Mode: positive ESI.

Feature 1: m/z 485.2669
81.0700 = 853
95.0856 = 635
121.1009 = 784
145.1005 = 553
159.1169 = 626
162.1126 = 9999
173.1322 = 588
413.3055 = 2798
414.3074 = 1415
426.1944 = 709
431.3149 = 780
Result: By mass alone: 173.1322 C13H17+, 162.1126 C7H16NO3+, 159.1169 C12H15+, 145.1005 C11H13+, 121.1009 C9H13+, 95.0856 C7H11+, 81.0700 C6H9+. Tentative formulas, best first: C24H41N2O6S+, score 0.11. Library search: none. Retention 5.2 min.

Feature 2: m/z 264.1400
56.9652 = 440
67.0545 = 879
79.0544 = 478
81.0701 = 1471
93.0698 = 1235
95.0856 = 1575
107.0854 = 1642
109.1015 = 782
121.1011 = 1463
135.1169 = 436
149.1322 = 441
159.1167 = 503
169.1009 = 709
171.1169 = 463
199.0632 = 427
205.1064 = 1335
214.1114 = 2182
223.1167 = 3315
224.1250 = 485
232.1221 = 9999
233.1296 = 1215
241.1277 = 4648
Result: By mass alone: 159.1167 C12H15+, 121.1011 C9H13+, 109.1015 C8H13+, 107.0854 C8H11+, 95.0856 C7H11+, 93.0698 C7H9+, 81.0701 C6H9+, 67.0545 C5H7+. No formula scored well. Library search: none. Retention 4.9 min.

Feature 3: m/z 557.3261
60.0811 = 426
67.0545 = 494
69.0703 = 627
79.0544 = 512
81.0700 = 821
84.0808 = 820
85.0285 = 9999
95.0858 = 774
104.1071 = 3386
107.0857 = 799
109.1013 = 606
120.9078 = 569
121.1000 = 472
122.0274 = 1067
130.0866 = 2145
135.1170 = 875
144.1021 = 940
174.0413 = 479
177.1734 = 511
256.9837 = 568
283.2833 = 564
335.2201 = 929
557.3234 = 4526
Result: By mass alone: 144.1021 C7H14NO2+, 135.1170 C10H15+, 130.0866 C6H12NO2+, 109.1013 C8H13+, 107.0857 C8H11+, 104.1071 C5H14NO+, 95.0858 C7H11+, 85.0285 C4H5O2+, 84.0808 C5H10N+, 81.0700 C6H9+, 79.0544 C6H7+, 69.0703 C5H9+. No formula scored well. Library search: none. Retention 5.3 min.

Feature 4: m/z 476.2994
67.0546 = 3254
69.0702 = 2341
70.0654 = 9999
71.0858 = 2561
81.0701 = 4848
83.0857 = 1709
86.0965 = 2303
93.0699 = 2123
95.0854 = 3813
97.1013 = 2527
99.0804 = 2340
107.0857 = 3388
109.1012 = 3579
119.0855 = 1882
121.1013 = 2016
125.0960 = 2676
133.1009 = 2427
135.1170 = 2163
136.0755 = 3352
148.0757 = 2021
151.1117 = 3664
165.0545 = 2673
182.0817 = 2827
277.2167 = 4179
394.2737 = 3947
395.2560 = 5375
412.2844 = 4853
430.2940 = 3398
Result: C27H42NO6+; most likely C27H41NO6 as [M+H]+. No structure assigned. Retention 4.2 min.
Fragment ions: 67.0546 = C5H7+ | 69.0702 = C5H9+ | 70.0654 = C4H8N+ | 71.0858 = C5H11+ | 81.0701 = C6H9+ | 83.0857 = C6H11+ | 86.0965 = C5H12N+ | 93.0699 = C7H9+ | 95.0854 = C7H11+ | 97.1013 = C7H13+ | 99.0804 = C6H11O+ | 107.0857 = C8H11+ | 109.1012 = C8H13+ | 119.0855 = C9H11+ | 121.1013 = C9H13+ | 125.0960 = C8H13O+ | 133.1009 = C10H13+ | 135.1170 = C10H15+ | 136.0755 = C8H10NO+ | 148.0757 = C9H10NO+ | 151.1117 = C10H15O+ | 165.0545 = C9H9O3+ | 182.0817 = C9H12NO3+ | 277.2167 = C18H29O2+ | 394.2737 = C26H36NO2+ loss of CH6O4 | 412.2844 = C26H38NO3+ loss of CH2O2 + H2O | 430.2940 = C26H40NO4+ loss of CH2O2

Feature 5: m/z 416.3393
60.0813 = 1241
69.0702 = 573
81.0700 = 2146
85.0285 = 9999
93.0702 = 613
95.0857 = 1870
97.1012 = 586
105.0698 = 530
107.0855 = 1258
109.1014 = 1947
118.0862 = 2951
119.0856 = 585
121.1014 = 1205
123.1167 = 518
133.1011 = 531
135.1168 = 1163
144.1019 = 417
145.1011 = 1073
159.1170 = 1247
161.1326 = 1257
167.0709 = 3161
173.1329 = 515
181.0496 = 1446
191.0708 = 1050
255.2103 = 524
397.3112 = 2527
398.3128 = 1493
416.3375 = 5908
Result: By mass alone: 173.1329 C13H17+, 167.0709 C9H11O3+, 161.1326 C12H17+, 159.1170 C12H15+, 145.1011 C11H13+, 135.1168 C10H15+, 133.1011 C10H13+, 123.1167 C9H15+, 121.1014 C9H13+, 119.0856 C9H11+, 118.0862 C5H12NO2+, 109.1014 C8H13+, 107.0855 C8H11+, 105.0698 C8H9+, 97.1012 C7H13+, 95.0857 C7H11+, 93.0702 C7H9+, 85.0285 C4H5O2+, 81.0700 C6H9+, 69.0702 C5H9+, 60.0813 C3H10N+. No formula scored well. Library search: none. Retention 5.1 min.

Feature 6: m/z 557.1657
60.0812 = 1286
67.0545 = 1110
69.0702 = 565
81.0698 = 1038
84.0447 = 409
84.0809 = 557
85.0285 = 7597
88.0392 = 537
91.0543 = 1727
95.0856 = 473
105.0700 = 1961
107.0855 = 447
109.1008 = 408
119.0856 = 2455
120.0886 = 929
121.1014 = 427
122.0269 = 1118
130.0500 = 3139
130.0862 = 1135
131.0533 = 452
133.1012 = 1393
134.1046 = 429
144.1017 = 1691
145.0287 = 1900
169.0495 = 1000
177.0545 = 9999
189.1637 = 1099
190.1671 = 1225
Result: Best ion formula, uncertain: C28H29O12+. Retention 4.8 min.
Fragment ions: 67.0545 = C5H7+ | 69.0702 = C5H9+ | 81.0698 = C6H9+ | 85.0285 = C4H5O2+ | 91.0543 = C7H7+ | 95.0856 = C7H11+ | 105.0700 = C8H9+ | 107.0855 = C8H11+ | 109.1008 = C8H13+ | 119.0856 = C9H11+ | 121.1014 = C9H13+ | 133.1012 = C10H13+ | 145.0287 = C9H5O2+ | 169.0495 = C8H9O4+ | 177.0545 = C10H9O3+ | 189.1637 = C14H21+

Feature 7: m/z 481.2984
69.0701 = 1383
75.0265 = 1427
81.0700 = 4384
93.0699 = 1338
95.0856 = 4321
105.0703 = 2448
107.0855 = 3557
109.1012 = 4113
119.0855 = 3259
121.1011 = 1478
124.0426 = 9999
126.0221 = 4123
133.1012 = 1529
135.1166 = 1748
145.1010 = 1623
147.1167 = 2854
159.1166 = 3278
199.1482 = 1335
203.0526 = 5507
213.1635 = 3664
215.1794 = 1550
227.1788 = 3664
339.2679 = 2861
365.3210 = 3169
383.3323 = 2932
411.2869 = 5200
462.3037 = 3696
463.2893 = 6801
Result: C27H45O5S+; most likely C27H48O7S as [M+H-2H2O]+. No structure assigned. Class: Steroids and steroid derivatives. A better scan would help confirm this. Retention 5.3 min.
Fragment ions: 69.0701 = C5H9+ | 75.0265 = C3H7S+ | 81.0700 = C6H9+ | 93.0699 = C7H9+ | 95.0856 = C7H11+ | 105.0703 = C8H9+ | 107.0855 = C8H11+ | 109.1012 = C8H13+ | 119.0855 = C9H11+ | 121.1011 = C9H13+ | 133.1012 = C10H13+ | 135.1166 = C10H15+ | 145.1010 = C11H13+ | 147.1167 = C11H15+ | 159.1166 = C12H15+ | 199.1482 = C15H19+ | 203.0526 = C12H11OS+ | 213.1635 = C16H21+ | 215.1794 = C16H23+ | 227.1788 = C17H23+ | 339.2679 = C24H35O+ | 383.3323 = C27H43O+ loss of H2O4S | 463.2893 = C27H43O4S+ loss of H2O

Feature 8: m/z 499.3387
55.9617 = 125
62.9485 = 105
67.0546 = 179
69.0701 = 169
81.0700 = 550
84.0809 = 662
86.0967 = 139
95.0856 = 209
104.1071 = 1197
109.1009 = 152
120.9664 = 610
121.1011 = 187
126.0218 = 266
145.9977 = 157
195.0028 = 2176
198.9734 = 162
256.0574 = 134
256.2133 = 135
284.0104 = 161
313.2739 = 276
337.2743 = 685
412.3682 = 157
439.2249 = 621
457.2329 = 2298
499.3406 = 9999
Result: By mass alone: 121.1011 C9H13+, 109.1009 C8H13+, 104.1071 C5H14NO+, 95.0856 C7H11+, 86.0967 C5H12N+, 84.0809 C5H10N+, 81.0700 C6H9+, 69.0701 C5H9+, 67.0546 C5H7+. No formula scored well. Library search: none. Retention 6.0 min.

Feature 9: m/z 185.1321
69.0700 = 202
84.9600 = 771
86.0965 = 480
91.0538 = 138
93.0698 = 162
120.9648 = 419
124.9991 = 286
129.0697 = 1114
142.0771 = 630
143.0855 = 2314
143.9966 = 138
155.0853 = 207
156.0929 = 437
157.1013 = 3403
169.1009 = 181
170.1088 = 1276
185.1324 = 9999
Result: Neutral losses: C2H4 to 157.1013, C3H6 to 143.0855, C4H8 to 129.0697. By mass alone: 169.1009 C13H13+, 157.1013 C12H13+, 155.0853 C12H11+, 143.0855 C11H11+, 129.0697 C10H9+, 69.0700 C5H9+. No formula scored well. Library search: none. Retention 5.0 min.

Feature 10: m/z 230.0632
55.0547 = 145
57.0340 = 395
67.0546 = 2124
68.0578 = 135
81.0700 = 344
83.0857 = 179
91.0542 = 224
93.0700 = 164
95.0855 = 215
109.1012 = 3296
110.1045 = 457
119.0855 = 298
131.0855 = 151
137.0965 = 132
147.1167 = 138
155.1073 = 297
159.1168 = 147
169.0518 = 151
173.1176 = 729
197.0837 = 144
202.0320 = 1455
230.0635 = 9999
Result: Best ion formula, uncertain: C13H12NOS+. This spectrum alone may not be enough to confirm it. Retention 5.2 min.

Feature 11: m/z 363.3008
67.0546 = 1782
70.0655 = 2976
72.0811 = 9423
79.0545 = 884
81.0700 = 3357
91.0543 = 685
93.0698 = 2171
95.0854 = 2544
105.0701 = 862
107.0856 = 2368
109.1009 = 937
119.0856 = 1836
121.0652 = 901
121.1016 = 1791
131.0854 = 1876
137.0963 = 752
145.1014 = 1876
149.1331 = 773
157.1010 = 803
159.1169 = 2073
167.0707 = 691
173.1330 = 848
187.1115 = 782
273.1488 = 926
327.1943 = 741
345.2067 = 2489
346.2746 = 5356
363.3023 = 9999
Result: Best ion formula, uncertain: C22H39N2O2+. Retention 4.4 min.
Fragment ions: 67.0546 = C5H7+ | 70.0655 = C4H8N+ | 72.0811 = C4H10N+ | 79.0545 = C6H7+ | 81.0700 = C6H9+ | 91.0543 = C7H7+ | 93.0698 = C7H9+ | 95.0854 = C7H11+ | 105.0701 = C8H9+ | 107.0856 = C8H11+ | 109.1009 = C8H13+ | 119.0856 = C9H11+ | 121.0652 = C8H9O+ | 121.1016 = C9H13+ | 131.0854 = C10H11+ | 137.0963 = C9H13O+ | 145.1014 = C11H13+ | 149.1331 = C11H17+ | 157.1010 = C12H13+ | 159.1169 = C12H15+ | 173.1330 = C13H17+ | 187.1115 = C13H15O+ | 346.2746 = C22H36NO2+ loss of NH3 | 363.3023 = C22H39N2O2+ precursor

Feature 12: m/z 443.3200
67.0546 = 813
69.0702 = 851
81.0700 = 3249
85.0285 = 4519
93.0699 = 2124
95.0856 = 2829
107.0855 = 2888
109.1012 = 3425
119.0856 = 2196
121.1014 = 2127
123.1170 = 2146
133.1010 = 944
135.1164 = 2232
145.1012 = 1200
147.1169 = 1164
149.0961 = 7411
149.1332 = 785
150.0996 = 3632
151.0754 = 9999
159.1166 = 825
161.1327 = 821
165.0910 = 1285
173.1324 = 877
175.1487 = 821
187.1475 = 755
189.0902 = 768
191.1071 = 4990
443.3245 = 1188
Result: By mass alone: 173.1324 C13H17+, 161.1327 C12H17+, 159.1166 C12H15+, 149.0961 C10H13O+, 147.1169 C11H15+, 145.1012 C11H13+, 135.1164 C10H15+, 133.1010 C10H13+, 123.1170 C9H15+, 121.1014 C9H13+, 119.0856 C9H11+, 109.1012 C8H13+, 107.0855 C8H11+, 95.0856 C7H11+, 93.0699 C7H9+, 85.0285 C4H5O2+, 81.0700 C6H9+, 69.0702 C5H9+, 67.0546 C5H7+. No formula scored well. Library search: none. Retention 5.6 min.

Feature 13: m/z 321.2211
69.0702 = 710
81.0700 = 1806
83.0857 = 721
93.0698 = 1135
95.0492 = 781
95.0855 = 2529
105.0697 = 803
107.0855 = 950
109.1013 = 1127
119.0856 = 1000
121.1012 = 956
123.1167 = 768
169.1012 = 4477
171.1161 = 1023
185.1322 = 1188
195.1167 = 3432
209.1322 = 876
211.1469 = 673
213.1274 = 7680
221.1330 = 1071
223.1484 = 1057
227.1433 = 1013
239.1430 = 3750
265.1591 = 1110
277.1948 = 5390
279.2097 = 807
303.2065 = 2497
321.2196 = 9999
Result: Best ion formula, uncertain: C23H29O+. Retention 4.3 min.
Chance of each structure for C23H28O [M+H]+: CC1=CC2=CCC3=C(CCC45C(=O)CCC4(C)CC=C35)C2(C)CC1, p=0.10 | other, p=0.90
Fragment ions: 69.0702 = C5H9+ | 81.0700 = C6H9+ | 83.0857 = C6H11+ | 93.0698 = C7H9+ | 95.0492 = C6H7O+ | 95.0855 = C7H11+ | 105.0697 = C8H9+ | 107.0855 = C8H11+ | 109.1013 = C8H13+ | 119.0856 = C9H11+ | 121.1012 = C9H13+ | 123.1167 = C9H15+ | 169.1012 = C13H13+ | 171.1161 = C13H15+ | 185.1322 = C14H17+ | 195.1167 = C15H15+ | 209.1322 = C16H17+ | 213.1274 = C15H17O+ | 221.1330 = C17H17+ | 223.1484 = C17H19+ loss of C6H10O | 227.1433 = C16H19O+ loss of C7H10 | 239.1430 = C17H19O+ loss of C6H10 | 265.1591 = C19H21O+ loss of C4H8 | 277.1948 = C21H25+ loss of C2H4O | 279.2097 = C21H27+ loss of C2H2O | 321.2196 = C23H29O+ precursor

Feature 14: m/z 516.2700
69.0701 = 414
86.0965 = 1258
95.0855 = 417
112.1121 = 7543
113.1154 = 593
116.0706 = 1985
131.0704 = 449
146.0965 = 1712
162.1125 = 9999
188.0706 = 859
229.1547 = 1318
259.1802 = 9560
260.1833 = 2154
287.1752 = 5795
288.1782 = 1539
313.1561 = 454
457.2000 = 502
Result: By mass alone: 162.1125 C7H16NO3+, 146.0965 C10H12N+, 116.0706 C5H10NO2+, 112.1121 C7H14N+, 86.0965 C5H12N+. No formula scored well. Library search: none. Retention 4.7 min.

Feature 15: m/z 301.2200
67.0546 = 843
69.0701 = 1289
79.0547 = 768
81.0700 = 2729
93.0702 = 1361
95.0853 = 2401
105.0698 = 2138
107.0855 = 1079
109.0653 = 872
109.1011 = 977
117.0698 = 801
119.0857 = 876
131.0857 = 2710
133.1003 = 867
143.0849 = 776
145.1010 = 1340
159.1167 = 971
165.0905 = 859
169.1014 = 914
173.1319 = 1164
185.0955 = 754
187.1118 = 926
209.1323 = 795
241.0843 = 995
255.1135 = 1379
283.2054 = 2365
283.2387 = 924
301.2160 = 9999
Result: By mass alone: 109.1011 C8H13+, 95.0853 C7H11+, 93.0702 C7H9+, 81.0700 C6H9+, 79.0547 C6H7+, 69.0701 C5H9+, 67.0546 C5H7+. Tentative formulas, best first: C17H33O2S+, score 0.15. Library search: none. Retention 4.8 min.

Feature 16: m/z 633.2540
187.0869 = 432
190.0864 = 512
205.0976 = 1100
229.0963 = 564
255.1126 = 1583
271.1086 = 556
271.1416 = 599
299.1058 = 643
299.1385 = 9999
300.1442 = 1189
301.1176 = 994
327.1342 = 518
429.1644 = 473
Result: Best ion formula, uncertain: C33H37N4O9+. Retention 5.0 min.
Fragment ions: 187.0869 = C11H11N2O+ | 190.0864 = C11H12NO2+ | 205.0976 = C11H13N2O2+ | 229.0963 = C13H13N2O2+ | 255.1126 = C15H15N2O2+ | 271.1086 = C15H15N2O3+ | 299.1058 = C21H15O2+ | 299.1385 = C17H19N2O3+ | 301.1176 = C16H17N2O4+ | 327.1342 = C18H19N2O4+ | 429.1644 = C22H25N2O7+

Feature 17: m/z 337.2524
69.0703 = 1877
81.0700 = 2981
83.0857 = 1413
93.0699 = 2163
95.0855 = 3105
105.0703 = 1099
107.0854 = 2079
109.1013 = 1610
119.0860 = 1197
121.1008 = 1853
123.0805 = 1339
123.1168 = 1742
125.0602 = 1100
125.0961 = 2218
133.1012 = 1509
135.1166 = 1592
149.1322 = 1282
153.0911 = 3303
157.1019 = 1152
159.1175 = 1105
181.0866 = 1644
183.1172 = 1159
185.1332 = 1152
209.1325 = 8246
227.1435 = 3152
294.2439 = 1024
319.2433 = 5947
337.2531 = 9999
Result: Best ion formula, uncertain: C24H33O+. Retention 4.3 min.
Fragment ions: 69.0703 = C5H9+ | 81.0700 = C6H9+ | 83.0857 = C6H11+ | 93.0699 = C7H9+ | 95.0855 = C7H11+ | 105.0703 = C8H9+ | 107.0854 = C8H11+ | 109.1013 = C8H13+ | 119.0860 = C9H11+ | 121.1008 = C9H13+ | 123.0805 = C8H11O+ | 123.1168 = C9H15+ | 125.0961 = C8H13O+ | 133.1012 = C10H13+ | 135.1166 = C10H15+ | 149.1322 = C11H17+ | 157.1019 = C12H13+ | 159.1175 = C12H15+ | 183.1172 = C14H15+ | 185.1332 = C14H17+ | 209.1325 = C16H17+ | 227.1435 = C16H19O+ | 337.2531 = C24H33O+ precursor

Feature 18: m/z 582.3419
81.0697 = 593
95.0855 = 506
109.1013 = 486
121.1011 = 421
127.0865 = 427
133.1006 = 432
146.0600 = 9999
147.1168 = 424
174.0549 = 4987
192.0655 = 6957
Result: The ion is C34H48NO7+. Class: Steroids and steroid derivatives. A better scan would help confirm this. Retention 5.5 min.
Fragment ions: 81.0697 = C6H9+ | 95.0855 = C7H11+ | 109.1013 = C8H13+ | 121.1011 = C9H13+ | 133.1006 = C10H13+ | 146.0600 = C9H8NO+ | 147.1168 = C11H15+ | 174.0549 = C10H8NO2+ | 192.0655 = C10H10NO3+

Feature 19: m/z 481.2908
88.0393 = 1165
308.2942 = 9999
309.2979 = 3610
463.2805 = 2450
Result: Neutral losses: H2O to 463.2805. By mass alone: 88.0393 C3H6NO2+. No formula scored well. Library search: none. Retention 6.2 min.

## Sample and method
Sample origin: Homo sapiens
Mass spectrometer: Q Exactive
Preparation in this study: Fecal samples resuspended in 5 or 50 percent ACN or MeOH; Q Exactive LC-MS/MS.
This injection: extract: 50% acetonitrile; material: feces
Study: Fecal characterization test dataset
Keywords: feces
